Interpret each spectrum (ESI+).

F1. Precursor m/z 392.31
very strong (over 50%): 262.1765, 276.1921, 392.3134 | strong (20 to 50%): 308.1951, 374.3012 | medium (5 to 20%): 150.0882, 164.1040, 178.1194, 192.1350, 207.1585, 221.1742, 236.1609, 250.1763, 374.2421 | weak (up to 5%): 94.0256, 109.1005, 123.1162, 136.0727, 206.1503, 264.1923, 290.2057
Unknown. Elutes at 20.7 min.

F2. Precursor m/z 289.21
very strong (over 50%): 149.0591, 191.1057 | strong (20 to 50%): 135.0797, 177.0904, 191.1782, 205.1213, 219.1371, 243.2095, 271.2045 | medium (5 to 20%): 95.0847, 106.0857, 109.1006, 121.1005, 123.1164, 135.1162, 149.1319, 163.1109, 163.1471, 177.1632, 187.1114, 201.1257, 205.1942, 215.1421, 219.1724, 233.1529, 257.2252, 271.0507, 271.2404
By mass alone: 123.1164 C9H15+, 109.1006 C8H13+, 106.0857 C4H12NO2+, 95.0847 C7H11+. Elutes at 20.9 min.

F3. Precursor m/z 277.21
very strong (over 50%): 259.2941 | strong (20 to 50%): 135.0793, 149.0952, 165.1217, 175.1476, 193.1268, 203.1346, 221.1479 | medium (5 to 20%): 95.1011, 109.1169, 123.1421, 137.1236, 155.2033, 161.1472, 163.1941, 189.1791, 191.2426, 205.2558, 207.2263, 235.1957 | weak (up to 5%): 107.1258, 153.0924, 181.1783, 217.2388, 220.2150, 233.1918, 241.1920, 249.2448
By mass alone: 165.1217 C6H17N2O3+. Elutes at 21.0 min.

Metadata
Organism: Homo sapiens
Instrument: LTQ Orbitrap Velos
Study design: Primary human microvascular endothelial cells were infected with icMERS-CoV or mock-treated, and lipids were profiled over a 0 to 48 h time course. The design compares infected cells with time-matched mock controls to capture the host lipidome response.
Preparation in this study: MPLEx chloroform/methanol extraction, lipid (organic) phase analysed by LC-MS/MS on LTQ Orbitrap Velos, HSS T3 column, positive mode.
Extract: MPLEx chloroform phase (lipids)
Material: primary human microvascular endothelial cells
Time: 12 h
Method: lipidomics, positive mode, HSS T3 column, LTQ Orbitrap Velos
Treatment: mock infection
Project: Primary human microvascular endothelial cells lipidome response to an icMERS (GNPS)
Tags: omics, lipidomics, MERS-CoV
Repository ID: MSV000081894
